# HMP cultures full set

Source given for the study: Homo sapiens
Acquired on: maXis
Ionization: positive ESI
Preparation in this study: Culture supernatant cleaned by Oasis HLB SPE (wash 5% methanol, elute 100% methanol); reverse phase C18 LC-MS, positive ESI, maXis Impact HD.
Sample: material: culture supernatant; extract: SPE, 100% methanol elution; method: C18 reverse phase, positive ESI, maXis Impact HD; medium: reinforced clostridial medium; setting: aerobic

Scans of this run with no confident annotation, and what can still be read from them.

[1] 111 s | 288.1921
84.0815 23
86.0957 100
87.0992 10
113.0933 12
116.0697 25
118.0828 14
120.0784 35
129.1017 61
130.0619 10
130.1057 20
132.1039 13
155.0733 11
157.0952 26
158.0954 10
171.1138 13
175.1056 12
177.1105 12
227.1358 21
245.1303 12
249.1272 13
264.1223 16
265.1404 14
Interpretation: C13H26N3O4+; most likely C13H25N3O4 as [M+H]+. No structure assigned. This scan alone may not settle the call. Estimated probability 0.76.
Structure candidates for C13H25N3O4 [M+H]+, most likely first: Leu-Gly-Val, CC(C)CC(N)C(=O)NCC(=O)NC(C(=O)O)C(C)C 0.25; Gly-Leu-Val, CC(C)CC(NC(=O)CN)C(=O)NC(C(=O)O)C(C)C 0.09; Gly-Ile-Val, CCC(C)C(NC(=O)CN)C(=O)NC(C(=O)O)C(C)C 0.08; Ile-Gly-Val, CCC(C)C(N)C(=O)NCC(=O)NC(C(=O)O)C(C)C 0.06; other 0.52
Peaks: 158.0954 = C11H12N+; 155.0733 = C11H9N+•; 129.1017 = C6H13N2O+; 116.0697 = C5H10NO2+; 86.0957 = C5H12N+; 84.0815 = C5H10N+

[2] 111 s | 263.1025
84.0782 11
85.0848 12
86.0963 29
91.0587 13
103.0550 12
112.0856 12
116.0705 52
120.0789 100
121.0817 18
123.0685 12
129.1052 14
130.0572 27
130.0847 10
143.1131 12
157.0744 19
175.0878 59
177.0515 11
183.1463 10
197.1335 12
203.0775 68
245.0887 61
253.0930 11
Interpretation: C13H15N2O4+; most likely C13H14N2O4 as [M+H]+. No structure assigned.

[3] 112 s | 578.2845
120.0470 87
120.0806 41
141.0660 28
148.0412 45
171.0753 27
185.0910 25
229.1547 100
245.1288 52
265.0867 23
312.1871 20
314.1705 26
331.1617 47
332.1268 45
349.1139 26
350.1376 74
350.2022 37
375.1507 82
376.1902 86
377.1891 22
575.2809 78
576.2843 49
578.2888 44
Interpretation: C24H44N5O9S+; most likely C24H43N5O9S as [M+H]+. No structure assigned. This scan alone may not settle the call. Estimated probability 0.81.
Peaks: 377.1891 = C16H29N2O8+; 350.1376 = C13H24N3O6S+; 332.1268 = C13H22N3O5S+; 314.1705 = C14H24N3O5+; 312.1871 = C10H26N5O6+; 245.1288 = C14H17N2O2+; 229.1547 = C11H21N2O3+; 185.0910 = C8H13N2O3+; 171.0753 = C7H11N2O3+; 141.0660 = C6H9N2O2+; 120.0806 = C8H10N+; 120.0470 = C4H10NOS+

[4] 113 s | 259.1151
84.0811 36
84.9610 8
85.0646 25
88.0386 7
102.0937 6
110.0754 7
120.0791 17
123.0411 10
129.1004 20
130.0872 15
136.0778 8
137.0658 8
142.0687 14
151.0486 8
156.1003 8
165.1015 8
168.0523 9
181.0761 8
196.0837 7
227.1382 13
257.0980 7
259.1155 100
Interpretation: Neutral losses: C3H9NO2 to 168.0523. Low-mass fragments fit 88.0386 C3H6NO2+, 84.0811 C5H10N+.

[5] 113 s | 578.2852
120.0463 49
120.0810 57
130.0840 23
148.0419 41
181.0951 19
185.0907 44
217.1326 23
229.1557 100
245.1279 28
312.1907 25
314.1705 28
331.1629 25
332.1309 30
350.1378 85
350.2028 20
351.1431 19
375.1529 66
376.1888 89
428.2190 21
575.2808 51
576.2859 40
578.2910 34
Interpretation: C24H44N5O9S+; most likely C24H43N5O9S as [M+H]+. No structure assigned. Estimated probability 0.83.
Peaks: 376.1888 = C16H30N3O5S+; 350.2028 = C13H28N5O6+; 350.1378 = C13H24N3O6S+; 314.1705 = C14H24N3O5+; 312.1907 = C15H26N3O4+; 245.1279 = C14H17N2O2+; 229.1557 = C11H21N2O3+; 217.1326 = C13H17N2O+; 185.0907 = C8H13N2O3+; 148.0419 = C5H10NO2S+; 120.0810 = C8H10N+

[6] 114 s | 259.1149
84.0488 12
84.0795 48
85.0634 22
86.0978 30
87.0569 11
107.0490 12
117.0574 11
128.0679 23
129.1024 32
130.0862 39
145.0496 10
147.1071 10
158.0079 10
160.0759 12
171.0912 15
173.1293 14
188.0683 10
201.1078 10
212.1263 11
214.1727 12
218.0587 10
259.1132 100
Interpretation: Low-mass fragments fit 129.1024 C6H13N2O+, 84.0795 C5H10N+.

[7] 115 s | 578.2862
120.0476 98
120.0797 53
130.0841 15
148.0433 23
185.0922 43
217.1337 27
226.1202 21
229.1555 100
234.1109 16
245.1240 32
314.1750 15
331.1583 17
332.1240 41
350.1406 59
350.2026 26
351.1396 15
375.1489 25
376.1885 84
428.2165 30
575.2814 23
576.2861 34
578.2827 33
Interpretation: C24H44N5O9S+; most likely C24H43N5O9S as [M+H]+. No structure assigned. Estimated probability 0.76.
Structure candidates for C24H43N5O9S [M+H]+, most likely first: CC(C)CC(NC(=O)C1CCCN1C(=O)C(CCS(C)=O)NC(=O)C(NC(=O)C(N)C(C)O)C(C)O)C(=O)O (in silico) 0.07; CCC(C)C(NC(=O)C1CCCN1C(=O)C(CCS(C)=O)NC(=O)C(NC(=O)C(N)C(C)O)C(C)O)C(=O)O (in silico) 0.03; other 0.90
Peaks: 578.2827 = C24H44N5O9S+ precursor; 376.1885 = C16H30N3O5S+; 351.1396 = C13H23N2O9+; 245.1240 = C9H17N4O4+; 234.1109 = C13H16NO3+; 229.1555 = C11H21N2O3+; 226.1202 = C7H20N3O3S+; 217.1337 = C13H17N2O+; 185.0922 = C8H13N2O3+; 148.0433 = C5H10NO2S+; 120.0797 = C8H10N+; 120.0476 = C4H10NOS+

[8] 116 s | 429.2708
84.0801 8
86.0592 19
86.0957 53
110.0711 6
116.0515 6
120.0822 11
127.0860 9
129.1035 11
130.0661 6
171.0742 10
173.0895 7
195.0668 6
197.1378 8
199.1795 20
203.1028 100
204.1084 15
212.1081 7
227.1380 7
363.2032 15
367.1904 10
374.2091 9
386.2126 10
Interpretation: Ion formula probably C20H37N4O6+. This scan alone may not settle the call. Estimated probability 0.83.
Peaks: 386.2126 = C17H30N4O6+•; 363.2032 = C18H27N4O4+; 227.1380 = C11H19N2O3+; 203.1028 = C8H15N2O4+; 199.1795 = C11H23N2O+; 197.1378 = C9H17N4O+; 195.0668 = C11H7N4+; 127.0860 = C6H11N2O+; 110.0711 = C5H8N3+; 86.0957 = C5H12N+; 86.0592 = C4H8NO+; 84.0801 = C5H10N+

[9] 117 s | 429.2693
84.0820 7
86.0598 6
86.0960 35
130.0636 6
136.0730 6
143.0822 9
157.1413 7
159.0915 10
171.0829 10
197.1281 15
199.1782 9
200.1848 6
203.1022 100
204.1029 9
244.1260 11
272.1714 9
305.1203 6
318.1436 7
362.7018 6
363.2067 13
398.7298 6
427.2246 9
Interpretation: C20H37N4O6+; most likely C20H36N4O6 as [M+H]+. No structure assigned. This scan alone may not settle the call. Estimated probability 0.90.
Peaks: 203.1022 = C8H15N2O4+; 197.1281 = C10H17N2O2+; 159.0915 = C10H11N2+; 143.0822 = C6H11N2O2+; 130.0636 = C9H8N+; 86.0960 = C5H12N+; 86.0598 = C4H8NO+

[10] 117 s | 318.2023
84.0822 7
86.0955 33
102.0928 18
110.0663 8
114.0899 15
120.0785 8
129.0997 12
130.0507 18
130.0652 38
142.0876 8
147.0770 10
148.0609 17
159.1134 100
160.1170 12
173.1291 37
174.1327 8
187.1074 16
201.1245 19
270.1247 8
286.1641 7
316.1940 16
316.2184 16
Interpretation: C14H28N3O5+; most likely C14H27N3O5 as [M+H]+. No structure assigned. Estimated probability 0.76.
Structure candidates for C14H27N3O5 [M+H]+, most likely first: Ser-Ile-Val, CCC(C)C(NC(=O)C(N)CO)C(=O)NC(C(=O)O)C(C)C 0.05; Ser-Val-Ile, CCC(C)C(NC(=O)C(NC(=O)C(N)CO)C(C)C)C(=O)O 0.04; Leu-Ser-Val, CC(C)CC(N)C(=O)NC(CO)C(=O)NC(C(=O)O)C(C)C 0.04; Ile-Ser-Val, CCC(C)C(N)C(=O)NC(CO)C(=O)NC(C(=O)O)C(C)C 0.03; Ser-Val-Leu, CC(C)CC(NC(=O)C(NC(=O)C(N)CO)C(C)C)C(=O)O 0.03; other 0.81
Peaks: 201.1245 = C12H15N3+•; 187.1074 = C8H15N2O3+; 173.1291 = C8H17N2O2+; 159.1134 = C7H15N2O2+; 148.0609 = C5H10NO4+; 147.0770 = C5H11N2O3+; 130.0652 = C9H8N+; 130.0507 = C5H8NO3+; 114.0899 = C6H12NO+; 86.0955 = C5H12N+

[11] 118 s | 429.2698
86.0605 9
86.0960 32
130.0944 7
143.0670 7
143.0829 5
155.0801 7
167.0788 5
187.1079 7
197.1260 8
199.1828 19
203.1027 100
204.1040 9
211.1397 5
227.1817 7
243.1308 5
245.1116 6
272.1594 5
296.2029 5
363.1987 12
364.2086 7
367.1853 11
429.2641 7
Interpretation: C20H37N4O6+; most likely C20H36N4O6 as [M+H]+. No structure assigned. This scan alone may not settle the call. Estimated probability 0.92.
Peaks: 272.1594 = C12H22N3O4+; 245.1116 = C10H17N2O5+; 243.1308 = C6H19N4O6+; 211.1397 = C6H19N4O4+; 203.1027 = C8H15N2O4+; 187.1079 = C8H15N2O3+; 155.0801 = C7H11N2O2+; 86.0960 = C5H12N+; 86.0605 = C4H8NO+

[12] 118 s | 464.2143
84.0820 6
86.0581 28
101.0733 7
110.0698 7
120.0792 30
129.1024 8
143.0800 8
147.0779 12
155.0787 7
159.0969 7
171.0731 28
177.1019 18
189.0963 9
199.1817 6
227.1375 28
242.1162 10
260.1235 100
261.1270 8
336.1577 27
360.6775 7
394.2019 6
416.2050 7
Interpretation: Ion formula probably C21H30N5O7+. Estimated probability 0.59.
Peaks: 260.1235 = C10H18N3O5+; 242.1162 = C15H16NO2+; 227.1375 = C11H19N2O3+; 189.0963 = C6H13N4O3+; 177.1019 = C10H13N2O+; 147.0779 = C8H9N3+•; 129.1024 = C6H13N2O+; 120.0792 = C8H10N+; 110.0698 = C5H8N3+

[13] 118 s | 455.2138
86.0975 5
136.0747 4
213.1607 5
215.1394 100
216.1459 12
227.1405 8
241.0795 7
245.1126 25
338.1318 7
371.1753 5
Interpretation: C20H31N4O8+; most likely C20H30N4O8 as [M+H]+. No structure assigned. This scan alone may not settle the call. Estimated probability 0.78.
Structure candidates for C20H30N4O8 [M+H]+, most likely first: CC(C)C(NC(=O)C1CCCN1C(=O)C(CCC(=O)O)NC(=O)C1CCC(=O)N1)C(=O)O (in silico) 0.13; other 0.87
Peaks: 338.1318 = C15H20N3O6+; 245.1126 = C10H17N2O5+; 241.0795 = C10H13N2O5+; 215.1394 = C10H19N2O3+; 213.1607 = C11H21N2O2+; 136.0747 = C8H10NO+

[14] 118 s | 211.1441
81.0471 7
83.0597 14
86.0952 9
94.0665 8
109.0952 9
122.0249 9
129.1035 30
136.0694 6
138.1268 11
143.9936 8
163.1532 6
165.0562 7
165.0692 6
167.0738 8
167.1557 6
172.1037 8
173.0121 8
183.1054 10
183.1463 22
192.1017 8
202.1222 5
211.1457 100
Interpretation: Low-mass fragments fit 86.0952 C5H12N+, 83.0597 C4H7N2+.

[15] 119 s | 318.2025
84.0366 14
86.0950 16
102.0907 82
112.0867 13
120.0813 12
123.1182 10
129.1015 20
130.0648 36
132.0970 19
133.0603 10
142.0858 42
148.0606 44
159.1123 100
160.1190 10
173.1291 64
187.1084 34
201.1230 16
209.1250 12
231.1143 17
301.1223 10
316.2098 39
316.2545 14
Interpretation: C14H28N3O5+; most likely C14H27N3O5 as [M+H]+. No structure assigned. This scan alone may not settle the call. Estimated probability 0.91.
Structure candidates for C14H27N3O5 [M+H]+, most likely first: Ser-Ile-Val, CCC(C)C(NC(=O)C(N)CO)C(=O)NC(C(=O)O)C(C)C 0.14; Ser-Leu-Val, CC(C)CC(NC(=O)C(N)CO)C(=O)NC(C(=O)O)C(C)C 0.08; other 0.78
Peaks: 201.1230 = C9H17N2O3+; 187.1084 = C8H15N2O3+; 173.1291 = C8H17N2O2+; 159.1123 = C7H15N2O2+; 148.0606 = C5H10NO4+; 142.0858 = C7H12NO2+; 133.0603 = C4H9N2O3+; 130.0648 = C9H8N+; 129.1015 = C6H13N2O+; 120.0813 = C8H10N+; 112.0867 = C5H10N3+; 102.0907 = C5H12NO+; 86.0950 = C5H12N+

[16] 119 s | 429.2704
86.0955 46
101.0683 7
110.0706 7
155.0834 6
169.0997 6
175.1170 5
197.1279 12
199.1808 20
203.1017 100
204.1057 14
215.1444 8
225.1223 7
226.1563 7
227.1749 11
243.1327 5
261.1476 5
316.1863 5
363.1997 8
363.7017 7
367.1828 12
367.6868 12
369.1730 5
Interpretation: C20H37N4O6+; most likely C20H36N4O6 as [M+H]+. No structure assigned. Estimated probability 0.90.
Peaks: 363.1997 = C18H27N4O4+; 316.1863 = C14H26N3O5+; 243.1327 = C11H19N2O4+; 227.1749 = C12H23N2O2+; 225.1223 = C11H17N2O3+; 203.1017 = C8H15N2O4+; 199.1808 = C11H23N2O+; 197.1279 = C10H17N2O2+; 169.0997 = C13H13+; 110.0706 = C5H8N3+; 86.0955 = C5H12N+

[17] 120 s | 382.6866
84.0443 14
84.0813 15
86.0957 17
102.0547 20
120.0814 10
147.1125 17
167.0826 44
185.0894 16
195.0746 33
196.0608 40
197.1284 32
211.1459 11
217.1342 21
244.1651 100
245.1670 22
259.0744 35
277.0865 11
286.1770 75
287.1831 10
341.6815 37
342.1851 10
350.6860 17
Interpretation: Low-mass fragments fit 120.0814 C8H10N+, 102.0547 C4H8NO2+, 86.0957 C5H12N+, 84.0813 C5H10N+, 84.0443 C4H6NO+.

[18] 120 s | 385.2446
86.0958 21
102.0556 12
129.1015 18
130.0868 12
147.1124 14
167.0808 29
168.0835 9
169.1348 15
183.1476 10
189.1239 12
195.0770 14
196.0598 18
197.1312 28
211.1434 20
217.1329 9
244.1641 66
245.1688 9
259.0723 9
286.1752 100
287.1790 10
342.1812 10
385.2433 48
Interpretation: Ion formula probably C18H33N4O5+. This scan alone may not settle the call. Estimated probability 0.81.
Peaks: 385.2433 = C18H33N4O5+ precursor; 286.1752 = C13H24N3O4+; 244.1641 = C11H22N3O3+; 211.1434 = C11H19N2O2+; 197.1312 = C15H17+; 196.0598 = C9H10NO4+; 195.0770 = C9H11N2O3+; 189.1239 = C8H17N2O3+; 183.1476 = C10H19N2O+; 167.0808 = C8H11N2O2+; 147.1124 = C6H15N2O2+; 130.0868 = C6H12NO2+; 129.1015 = C6H13N2O+; 102.0556 = C4H8NO2+; 86.0958 = C5H12N+

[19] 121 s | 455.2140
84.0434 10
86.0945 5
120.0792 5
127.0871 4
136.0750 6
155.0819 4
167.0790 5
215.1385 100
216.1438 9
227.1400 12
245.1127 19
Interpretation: The ion is C20H31N4O8+. This scan alone may not settle the call. Estimated probability 0.92.
Peaks: 245.1127 = C10H17N2O5+; 227.1400 = C11H19N2O3+; 215.1385 = C10H19N2O3+; 155.0819 = C7H11N2O2+; 136.0750 = C8H10NO+; 127.0871 = C6H11N2O+; 84.0434 = C4H6NO+

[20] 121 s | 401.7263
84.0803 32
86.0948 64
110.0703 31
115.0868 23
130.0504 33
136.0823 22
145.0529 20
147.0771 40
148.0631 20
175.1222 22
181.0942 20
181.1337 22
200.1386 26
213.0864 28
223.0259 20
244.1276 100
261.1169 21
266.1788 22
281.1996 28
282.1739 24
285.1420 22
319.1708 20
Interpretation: Low-mass fragments fit 115.0868 C5H11N2O+, 84.0803 C5H10N+.

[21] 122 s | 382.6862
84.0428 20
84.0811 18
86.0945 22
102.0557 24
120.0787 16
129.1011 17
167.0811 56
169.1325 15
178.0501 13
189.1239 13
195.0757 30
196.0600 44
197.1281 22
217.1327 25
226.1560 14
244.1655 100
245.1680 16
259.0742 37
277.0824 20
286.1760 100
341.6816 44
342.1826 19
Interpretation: Low-mass fragments fit 102.0557 C4H8NO2+, 84.0811 C5H10N+.

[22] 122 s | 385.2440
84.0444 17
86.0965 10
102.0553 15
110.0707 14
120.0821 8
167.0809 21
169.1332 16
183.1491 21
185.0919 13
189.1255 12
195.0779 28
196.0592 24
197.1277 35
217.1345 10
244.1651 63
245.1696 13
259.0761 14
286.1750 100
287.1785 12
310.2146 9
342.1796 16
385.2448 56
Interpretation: Ion formula probably C18H33N4O5+. Estimated probability 0.59.
Peaks: 385.2448 = C18H33N4O5+ precursor; 286.1750 = C13H24N3O4+; 244.1651 = C11H22N3O3+; 197.1277 = C10H17N2O2+; 196.0592 = C9H10NO4+; 195.0779 = C12H9N3+•; 185.0919 = C8H13N2O3+; 183.1491 = C10H19N2O+; 169.1332 = C9H17N2O+; 167.0809 = C8H11N2O2+; 110.0707 = C5H8N3+; 102.0553 = C4H8NO2+; 86.0965 = C5H12N+; 84.0444 = C4H6NO+
